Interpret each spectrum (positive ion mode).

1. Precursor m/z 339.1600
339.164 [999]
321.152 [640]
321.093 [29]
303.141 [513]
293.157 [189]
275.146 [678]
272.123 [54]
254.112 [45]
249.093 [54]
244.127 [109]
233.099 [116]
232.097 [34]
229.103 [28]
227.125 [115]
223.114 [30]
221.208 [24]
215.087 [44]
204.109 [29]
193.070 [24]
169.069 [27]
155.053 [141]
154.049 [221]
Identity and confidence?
Best ion formula, uncertain: C17H24NO6+. The selected precursor is its M+1 isotope peak. RT = 3.8 min

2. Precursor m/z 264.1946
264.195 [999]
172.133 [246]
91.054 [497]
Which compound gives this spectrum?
Assigned ions: 172.133 C9H18NO2+, 91.054 C7H7+. Likely formula C16H26NO2 ([M]+, ion C16H26NO2+). Confidence 0.93. RT = 4.3 min.
Candidates, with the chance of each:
0.21 COC(=O)CCCCC[N+](C)(C)Cc1ccccc1 as [M]+ (in silico)
0.09 methyl 6-[benzyl(ethyl)amino]hexanoate, CCN(CCCCCC(=O)OC)Cc1ccccc1 as [M+H]+
0.70 other

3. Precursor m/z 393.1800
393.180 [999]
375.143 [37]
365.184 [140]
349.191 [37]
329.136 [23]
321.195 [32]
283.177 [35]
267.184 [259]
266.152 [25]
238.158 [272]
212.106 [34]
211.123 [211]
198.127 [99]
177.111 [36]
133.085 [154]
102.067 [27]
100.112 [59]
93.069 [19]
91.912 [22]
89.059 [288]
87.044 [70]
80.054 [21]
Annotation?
Neutral losses: CO to 365.184, CO2 to 349.191. Low-mass fragments fit 133.085 C6H13O3+, 100.112 C6H14N+, 93.069 C7H9+, 89.059 C4H9O2+, 87.044 C4H7O2+. Candidate ion formulas, none certain: C20H26FN2O5+ (91% of fragment height). The first would be C20H25FN2O5 as [M+H]+. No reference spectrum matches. RT = 5.1 min

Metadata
Source given for the study: environmental samples
Instrument: Q Exactive
Study design: Non-targeted LC-MS/MS of dissolved organic matter extracted from Amazon rain-forest soil water. Samples appear to be taken at several sites, replicate plots and depths or times, alongside blanks and QC runs.
This injection: setting: Amazon rain-forest soil; extract: solid phase extraction (PPL), methanol; method: C18 reverse phase, positive mode, Q Exactive; material: soil dissolved organic matter
Study: Soil DOM
